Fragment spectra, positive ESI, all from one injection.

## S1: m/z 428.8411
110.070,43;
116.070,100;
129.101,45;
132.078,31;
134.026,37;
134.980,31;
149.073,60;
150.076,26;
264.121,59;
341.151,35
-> Fragments with one fitting formula: 116.070 C5H10NO2+. It comes off at 3.8 min.

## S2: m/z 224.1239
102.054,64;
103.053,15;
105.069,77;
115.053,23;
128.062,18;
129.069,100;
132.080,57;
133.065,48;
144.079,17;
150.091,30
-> Fragments with one fitting formula: 102.054 C4H8NO2+. It comes off at 3.8 min.

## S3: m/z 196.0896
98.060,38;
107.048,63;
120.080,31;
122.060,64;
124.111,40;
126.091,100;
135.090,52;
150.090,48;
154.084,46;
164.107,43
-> No annotation. It comes off at 3.8 min.

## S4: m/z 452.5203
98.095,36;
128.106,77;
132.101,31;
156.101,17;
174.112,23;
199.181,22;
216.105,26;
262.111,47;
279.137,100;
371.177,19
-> Fragments with one fitting formula: 98.095 C6H12N+. It comes off at 3.9 min.

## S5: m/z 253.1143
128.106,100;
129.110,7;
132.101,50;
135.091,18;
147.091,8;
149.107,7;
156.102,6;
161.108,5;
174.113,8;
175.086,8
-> Ranked ion formulas (unconfirmed): C12H17N2O4+, score 0.68. If right, neutral C12H16N2O4, [M+H]+. Assuming C12H17N2O4+: peaks explained: 175.086 C10H11N2O+, 161.108 C10H13N2+, 156.102 C8H14NO2+, 149.107 C9H13N2+, 147.091 C9H11N2+, 135.091 C8H11N2+, 132.101 C6H14NO2+, 128.106 C7H14NO+. It comes off at 3.9 min.

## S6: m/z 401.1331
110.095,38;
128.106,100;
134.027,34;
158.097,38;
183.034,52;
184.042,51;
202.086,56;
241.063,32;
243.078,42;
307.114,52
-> No annotation. It comes off at 4.0 min.

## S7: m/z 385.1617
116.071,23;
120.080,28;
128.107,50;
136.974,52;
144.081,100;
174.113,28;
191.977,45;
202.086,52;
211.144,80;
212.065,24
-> Fragments with one fitting formula: 116.071 C5H10NO2+. It comes off at 4.1 min.

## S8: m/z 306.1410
118.064,10 (C8H8N+);
144.080,100 (C10H10N+);
145.084,11;
146.059,19 (C9H8NO+);
146.096,24 (C10H12N+);
156.080,35 (C11H10N+);
158.096,12 (C11H12N+);
173.107,18 (C11H13N2+);
184.076,13 (C12H10NO+);
202.086,73 (C12H12NO2+)
-> Best ion formula, uncertain: C15H20N3O4+. It comes off at 4.1 min.
Possible structures for C15H19N3O4 [M+H]+ (probability): 0.12 CC(c1c[nH]c2ccccc12)C(NC(=O)C(N)CO)C(=O)O (in silico); 0.88 other

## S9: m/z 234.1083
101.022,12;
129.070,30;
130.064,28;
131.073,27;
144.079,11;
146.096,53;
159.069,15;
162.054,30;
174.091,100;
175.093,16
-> Ranked ion formulas (unconfirmed): C13H16NO3+, score 0.36. It comes off at 4.1 min.

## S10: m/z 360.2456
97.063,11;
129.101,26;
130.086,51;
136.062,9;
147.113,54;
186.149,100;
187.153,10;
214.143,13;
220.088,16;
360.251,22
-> Ranked ion formulas (unconfirmed): C17H34N3O5+, score 0.16. It comes off at 4.2 min.

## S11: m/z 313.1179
103.020,30 (C4H7OS+);
103.053,8 (C8H7+);
120.080,100 (C8H10N+);
121.083,8;
128.049,13 (C9H6N+);
132.080,12 (C9H10N+);
146.060,46 (C9H8NO+);
166.086,9 (C9H12NO2+);
178.086,19 (C10H12NO2+);
192.065,8 (C10H10NO3+)
-> Likely formula C14H20N2O4S ([M+H]+, ion C14H21N2O4S+). It comes off at 4.2 min.
Possible structures for C14H20N2O4S [M+H]+ (probability): 0.10 CSCC(N)C(O)C(=O)NC(Cc1ccccc1)C(=O)O (in silico); 0.90 other

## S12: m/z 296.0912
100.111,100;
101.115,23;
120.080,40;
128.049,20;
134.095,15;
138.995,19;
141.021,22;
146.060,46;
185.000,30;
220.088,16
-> Fragments with one fitting formula: 100.111 C6H14N+. It comes off at 4.2 min.

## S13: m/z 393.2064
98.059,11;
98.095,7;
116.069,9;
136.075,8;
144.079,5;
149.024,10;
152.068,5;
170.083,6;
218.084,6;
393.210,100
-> Fragments with one fitting formula: 116.069 C5H10NO2+, 98.095 C6H12N+. It comes off at 4.3 min.

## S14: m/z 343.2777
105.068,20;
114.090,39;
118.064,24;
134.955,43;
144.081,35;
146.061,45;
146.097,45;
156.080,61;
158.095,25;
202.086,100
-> Unassigned. It comes off at 4.3 min.

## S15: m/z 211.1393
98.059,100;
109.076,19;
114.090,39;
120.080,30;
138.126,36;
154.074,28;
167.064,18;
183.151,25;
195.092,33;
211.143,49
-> Unknown. It comes off at 4.4 min.

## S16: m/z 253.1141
109.075,17 (C6H9N2+);
134.061,14 (C8H8NO+);
146.083,19;
147.091,73 (C9H11N2+);
161.107,40 (C10H13N2+ (loss of C2H4O4));
163.122,12 (C10H15N2+ (loss of C2H2O4));
189.102,77 (C11H13N2O+ (loss of CH2O2 + H2O));
193.097,17 (C10H13N2O2+ (loss of C2H4O2));
207.114,48 (C11H15N2O2+ (loss of CH2O2));
235.108,100 (C12H15N2O3+ (loss of H2O))
-> Best ion formula, uncertain: C12H17N2O4+. It comes off at 4.4 min.
Possible structures for C12H16N2O4 [M+H]+ (probability): 0.29 3-ethyl-2,5-pyrazinedipropanoic acid, CCc1nc(CCC(=O)O)cnc1CCC(=O)O; 0.71 other

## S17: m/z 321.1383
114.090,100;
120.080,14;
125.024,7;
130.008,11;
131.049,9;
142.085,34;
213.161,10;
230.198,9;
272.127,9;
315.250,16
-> Ranked ion formulas (unconfirmed): C13H26N2O3PS+, score 0.10. It comes off at 4.6 min.

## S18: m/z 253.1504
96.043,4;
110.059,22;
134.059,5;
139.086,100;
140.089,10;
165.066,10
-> Ranked ion formulas (unconfirmed): C13H21N2O3+, score 0.14. It comes off at 4.6 min.

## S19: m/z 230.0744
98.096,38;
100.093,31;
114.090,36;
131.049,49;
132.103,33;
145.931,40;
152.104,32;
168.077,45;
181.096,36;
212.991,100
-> No annotation. It comes off at 4.6 min.

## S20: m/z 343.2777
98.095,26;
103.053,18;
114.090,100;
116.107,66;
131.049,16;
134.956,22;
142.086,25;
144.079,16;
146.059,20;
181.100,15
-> Fragments with one fitting formula: 98.095 C6H12N+. It comes off at 4.6 min.

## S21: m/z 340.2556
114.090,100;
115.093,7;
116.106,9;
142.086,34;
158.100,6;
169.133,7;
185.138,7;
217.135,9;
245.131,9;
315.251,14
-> Ranked ion formulas (unconfirmed): C18H34N3O3+, score 0.15. It comes off at 4.7 min.

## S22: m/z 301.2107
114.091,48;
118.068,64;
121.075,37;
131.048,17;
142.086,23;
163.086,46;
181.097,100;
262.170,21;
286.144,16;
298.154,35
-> No annotation. It comes off at 4.7 min.

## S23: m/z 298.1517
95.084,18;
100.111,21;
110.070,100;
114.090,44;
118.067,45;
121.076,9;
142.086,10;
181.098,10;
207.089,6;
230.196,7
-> Fragments with one fitting formula: 100.111 C6H14N+. It comes off at 4.7 min.

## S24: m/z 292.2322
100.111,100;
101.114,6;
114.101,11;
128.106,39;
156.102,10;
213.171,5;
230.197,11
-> Fragments with one fitting formula: 100.111 C6H14N+. It comes off at 4.7 min.

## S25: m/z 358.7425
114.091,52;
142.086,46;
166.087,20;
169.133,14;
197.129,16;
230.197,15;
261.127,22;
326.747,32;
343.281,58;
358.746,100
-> Unassigned. It comes off at 4.8 min.

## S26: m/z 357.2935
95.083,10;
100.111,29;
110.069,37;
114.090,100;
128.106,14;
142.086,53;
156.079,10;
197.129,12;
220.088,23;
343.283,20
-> Fragments with one fitting formula: 100.111 C6H14N+. It comes off at 4.8 min.

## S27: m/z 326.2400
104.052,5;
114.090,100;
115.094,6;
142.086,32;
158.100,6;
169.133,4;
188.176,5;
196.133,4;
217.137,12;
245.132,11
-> Ranked ion formulas (unconfirmed): C17H32N3O3+, score 0.10. It comes off at 4.8 min.

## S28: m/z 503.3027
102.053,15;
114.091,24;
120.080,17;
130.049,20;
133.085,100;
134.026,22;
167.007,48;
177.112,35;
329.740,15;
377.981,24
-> Fragments with one fitting formula: 102.053 C4H8NO2+. It comes off at 4.8 min.

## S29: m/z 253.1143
110.071,26;
132.069,19;
146.084,33;
147.091,58 (C9H11N2+);
161.107,91 (C10H13N2+ (loss of C2H4O4));
189.102,100 (C11H13N2O+ (loss of CH2O2 + H2O));
190.106,15;
207.113,48 (C11H15N2O2+ (loss of CH2O2));
235.108,94 (C12H15N2O3+ (loss of H2O));
236.113,13
-> [M+H]+ of C12H16N2O4; a weak lead is 3-ethyl-2,5-pyrazinedipropanoic acid, CCc1nc(CCC(=O)O)cnc1CCC(=O)O or something close to it. Class: Diazines. It comes off at 4.9 min.
Possible structures for C12H16N2O4 [M+H]+ (probability): 0.43 3-ethyl-2,5-pyrazinedipropanoic acid, CCc1nc(CCC(=O)O)cnc1CCC(=O)O; 0.11 Cc1nc(CCC(=O)O)c(C)nc1CCC(=O)O; 0.03 O=C(O)CCCc1cnc(CCCC(=O)O)cn1 (in silico); 0.43 other

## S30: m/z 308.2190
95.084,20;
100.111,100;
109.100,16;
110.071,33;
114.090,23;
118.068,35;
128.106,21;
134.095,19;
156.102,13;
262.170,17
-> Fragments with one fitting formula: 100.111 C6H14N+. It comes off at 4.9 min.

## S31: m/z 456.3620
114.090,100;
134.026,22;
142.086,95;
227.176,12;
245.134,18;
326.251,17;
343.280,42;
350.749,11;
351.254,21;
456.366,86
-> Not annotated. It comes off at 5.0 min.

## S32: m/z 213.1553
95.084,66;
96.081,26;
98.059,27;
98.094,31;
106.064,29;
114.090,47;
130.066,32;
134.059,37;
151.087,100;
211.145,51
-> Fragments with one fitting formula: 98.094 C6H12N+. It comes off at 5.0 min.

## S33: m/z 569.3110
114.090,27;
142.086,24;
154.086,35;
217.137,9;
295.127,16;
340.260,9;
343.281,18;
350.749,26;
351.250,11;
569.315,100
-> Best ion formula, uncertain: C24H50NaO13+. Another ion of the same compound would help confirm this. It comes off at 5.0 min.

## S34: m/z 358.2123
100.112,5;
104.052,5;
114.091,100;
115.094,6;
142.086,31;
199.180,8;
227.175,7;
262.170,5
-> Ranked ion formulas (unconfirmed): C17H32N3O3S+, score 0.12. It comes off at 5.1 min.

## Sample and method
Species: Photorhabdus or Xenorhabdus
Mass spectrometer: impact
Preparation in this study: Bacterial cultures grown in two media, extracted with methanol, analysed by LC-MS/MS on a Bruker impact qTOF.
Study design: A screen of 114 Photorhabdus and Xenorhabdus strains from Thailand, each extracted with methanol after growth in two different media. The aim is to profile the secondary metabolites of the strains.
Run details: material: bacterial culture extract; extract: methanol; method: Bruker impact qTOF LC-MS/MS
Title: PhotoXeno Thai screen
Tags: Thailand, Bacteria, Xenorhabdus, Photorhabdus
